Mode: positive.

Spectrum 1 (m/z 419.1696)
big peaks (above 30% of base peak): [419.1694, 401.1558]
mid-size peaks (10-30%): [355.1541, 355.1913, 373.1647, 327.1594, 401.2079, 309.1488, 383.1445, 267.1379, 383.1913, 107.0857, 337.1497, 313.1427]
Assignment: Composition C22H27O8+; not identified further. This scan alone may not settle the call. Confidence 0.97. RT = 347 s.
Peaks: 107.0857 C8H11+ | 267.1379 C18H19O2+ | 309.1488 C20H21O3+ | 327.1594 C20H23O4+ (loss of C2H4O4) | 355.1541 C21H23O5+ (loss of CH2O2 + H2O) | 373.1647 C21H25O6+ (loss of CH2O2) | 419.1694 precursor

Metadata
Source given for the study: environmental samples
Instrument: Q Exactive
Extract: solid phase extraction (PPL), methanol
Setting: AMZ
Material: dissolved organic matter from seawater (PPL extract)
Latitude and longitude as deposited: 18.50 N, 108.50 W
Method: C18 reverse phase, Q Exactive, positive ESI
Data set: Lab ETNP 2017 and 2018
